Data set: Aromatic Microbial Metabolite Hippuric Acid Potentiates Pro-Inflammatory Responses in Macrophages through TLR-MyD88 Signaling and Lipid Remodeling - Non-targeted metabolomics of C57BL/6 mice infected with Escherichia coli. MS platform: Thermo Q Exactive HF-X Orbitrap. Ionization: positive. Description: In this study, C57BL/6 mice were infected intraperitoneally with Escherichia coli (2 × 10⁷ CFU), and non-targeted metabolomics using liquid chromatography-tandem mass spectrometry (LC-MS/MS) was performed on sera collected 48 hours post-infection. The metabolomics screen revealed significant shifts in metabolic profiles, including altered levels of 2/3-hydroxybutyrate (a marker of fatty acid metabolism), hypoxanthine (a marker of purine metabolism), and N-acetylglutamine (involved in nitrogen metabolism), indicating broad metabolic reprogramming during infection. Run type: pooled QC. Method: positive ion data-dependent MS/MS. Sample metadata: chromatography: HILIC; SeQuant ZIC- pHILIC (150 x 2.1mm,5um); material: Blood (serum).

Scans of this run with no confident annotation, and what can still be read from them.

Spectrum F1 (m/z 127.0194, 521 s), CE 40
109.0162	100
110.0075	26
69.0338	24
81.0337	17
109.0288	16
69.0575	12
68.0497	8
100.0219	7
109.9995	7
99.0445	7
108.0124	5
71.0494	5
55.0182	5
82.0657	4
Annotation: Small ions: 81.0337 C5H5O+. The spectrum may be mixed.

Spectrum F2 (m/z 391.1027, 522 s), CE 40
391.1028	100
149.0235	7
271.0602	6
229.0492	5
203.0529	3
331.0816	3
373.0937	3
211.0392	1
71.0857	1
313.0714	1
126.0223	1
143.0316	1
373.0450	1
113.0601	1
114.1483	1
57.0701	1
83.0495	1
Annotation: Neutral losses: C2H4O2 to 331.0816, C6H10O5 to 229.0492, C6H12O6 to 211.0392. Small ions: 113.0601 C6H9O2+, 83.0495 C5H7O+, 71.0857 C5H11+, 57.0701 C4H9+.

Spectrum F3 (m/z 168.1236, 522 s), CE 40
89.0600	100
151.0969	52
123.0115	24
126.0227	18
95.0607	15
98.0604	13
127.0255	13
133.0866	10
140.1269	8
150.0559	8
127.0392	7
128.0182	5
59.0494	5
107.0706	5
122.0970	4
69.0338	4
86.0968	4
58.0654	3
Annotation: Neutral losses: NH3 to 151.0969. [M+NH4]+ of C6H14O4; a weak lead is Triethylene glycol, OCCOCCOCCO or something close to it. Class: Organooxygen compounds. (p = 0.52).
Possible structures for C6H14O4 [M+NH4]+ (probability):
- Triethylene glycol, OCCOCCOCCO, p=0.47
- none of these, p=0.53

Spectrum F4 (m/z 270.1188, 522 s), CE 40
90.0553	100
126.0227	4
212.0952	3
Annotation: Neutral losses: C6H12O6 to 90.0553. Ion formula probably C9H20NO8+. A better scan would help confirm this. (p = 0.78)

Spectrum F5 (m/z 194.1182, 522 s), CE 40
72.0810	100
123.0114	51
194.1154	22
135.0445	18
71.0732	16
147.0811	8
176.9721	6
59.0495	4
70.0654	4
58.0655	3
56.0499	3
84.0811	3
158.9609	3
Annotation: Small ions: 72.0810 C4H10N+. The spectrum may be mixed.

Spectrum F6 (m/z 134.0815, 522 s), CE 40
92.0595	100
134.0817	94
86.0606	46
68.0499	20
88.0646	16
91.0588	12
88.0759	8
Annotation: Ion formula C5H12NO3+; adduct and structure open. This ion alone may not settle the call.

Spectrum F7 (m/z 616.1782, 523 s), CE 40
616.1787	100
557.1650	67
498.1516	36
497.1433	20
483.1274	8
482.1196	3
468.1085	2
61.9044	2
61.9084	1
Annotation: Candidate ion formulas, none certain: C28H30N3O13+ (76% of fragment height).

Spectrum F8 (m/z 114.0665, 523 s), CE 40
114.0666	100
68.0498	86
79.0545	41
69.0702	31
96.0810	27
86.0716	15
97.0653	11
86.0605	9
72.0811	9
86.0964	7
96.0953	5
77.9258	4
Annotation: Ion formula C4H8N3O+; adduct and structure open. A better scan would help confirm this. The spectrum may be mixed.
